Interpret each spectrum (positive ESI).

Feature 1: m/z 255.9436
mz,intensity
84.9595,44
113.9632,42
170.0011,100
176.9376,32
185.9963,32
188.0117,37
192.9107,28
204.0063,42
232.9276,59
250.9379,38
Reads as inorganic or metal-containing ion. Confidence 0.80. Observed at 12.1 min.

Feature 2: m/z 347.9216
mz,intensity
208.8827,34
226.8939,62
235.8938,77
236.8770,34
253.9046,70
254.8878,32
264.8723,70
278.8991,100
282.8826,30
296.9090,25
Reads as inorganic or metal-containing ion. Confidence 0.80. Observed at 12.1 min.

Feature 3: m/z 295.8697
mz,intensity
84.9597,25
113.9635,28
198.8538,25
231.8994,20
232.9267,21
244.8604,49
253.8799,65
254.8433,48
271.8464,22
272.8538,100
Reads as inorganic or metal-containing ion. Confidence 0.80. Observed at 12.1 min.

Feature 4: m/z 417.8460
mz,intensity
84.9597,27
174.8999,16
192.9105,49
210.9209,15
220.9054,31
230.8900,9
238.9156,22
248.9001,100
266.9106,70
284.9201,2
Reads as inorganic or metal-containing ion. Confidence 0.80. Observed at 12.1 min.

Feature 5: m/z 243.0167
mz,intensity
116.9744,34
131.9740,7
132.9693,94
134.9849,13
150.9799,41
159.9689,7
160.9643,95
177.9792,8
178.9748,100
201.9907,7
Reads as inorganic or metal-containing ion. Confidence 0.80. Observed at 12.1 min.

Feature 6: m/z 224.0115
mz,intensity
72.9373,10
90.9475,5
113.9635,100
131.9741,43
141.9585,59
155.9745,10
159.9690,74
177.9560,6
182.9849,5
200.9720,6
Reads as inorganic or metal-containing ion. Confidence 0.80. Observed at 12.1 min.

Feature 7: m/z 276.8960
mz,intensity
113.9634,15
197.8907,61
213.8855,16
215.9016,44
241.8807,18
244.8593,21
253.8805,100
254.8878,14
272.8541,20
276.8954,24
Reads as inorganic or metal-containing ion. Confidence 0.80. Observed at 12.1 min.

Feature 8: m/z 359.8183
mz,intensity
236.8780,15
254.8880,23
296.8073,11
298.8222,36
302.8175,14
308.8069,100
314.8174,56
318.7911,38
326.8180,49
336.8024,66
Reads as inorganic or metal-containing ion. Confidence 0.80. Observed at 12.1 min.

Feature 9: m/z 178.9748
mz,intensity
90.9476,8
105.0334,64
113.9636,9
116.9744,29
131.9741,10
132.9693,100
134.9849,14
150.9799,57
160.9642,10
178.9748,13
Reads as inorganic or metal-containing ion. Confidence 0.80. Observed at 12.2 min.

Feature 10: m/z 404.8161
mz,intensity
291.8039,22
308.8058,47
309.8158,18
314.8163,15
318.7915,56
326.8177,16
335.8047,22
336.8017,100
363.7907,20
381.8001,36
Reads as inorganic or metal-containing ion. Confidence 0.80. Observed at 12.2 min.

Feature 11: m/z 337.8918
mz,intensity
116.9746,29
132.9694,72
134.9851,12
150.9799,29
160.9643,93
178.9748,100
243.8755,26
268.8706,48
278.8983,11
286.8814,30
Reads as inorganic or metal-containing ion. Confidence 0.80. Observed at 12.2 min.

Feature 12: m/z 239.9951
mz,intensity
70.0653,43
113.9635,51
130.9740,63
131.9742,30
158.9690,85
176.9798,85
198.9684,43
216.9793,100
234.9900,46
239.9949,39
Reads as inorganic or metal-containing ion. Confidence 0.80. Observed at 12.2 min.

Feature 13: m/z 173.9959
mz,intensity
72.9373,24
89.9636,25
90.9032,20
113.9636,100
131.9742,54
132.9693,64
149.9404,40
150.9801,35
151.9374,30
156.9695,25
Reads as inorganic or metal-containing ion. Confidence 0.80. Observed at 12.2 min.

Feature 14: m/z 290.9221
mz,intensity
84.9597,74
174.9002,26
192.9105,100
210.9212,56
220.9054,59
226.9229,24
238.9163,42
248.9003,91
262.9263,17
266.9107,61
Reads as inorganic or metal-containing ion. Confidence 0.80. Observed at 12.2 min.

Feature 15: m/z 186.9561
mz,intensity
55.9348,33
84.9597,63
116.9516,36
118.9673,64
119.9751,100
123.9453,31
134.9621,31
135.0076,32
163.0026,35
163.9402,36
Reads as inorganic or metal-containing ion. Confidence 0.80. Observed at 12.2 min.

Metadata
Acquired on: Q Exactive
Run type: blank
Method: C18 RP-UHPLC positive mode, Q Exactive
Study: SEED Grants - - Urine
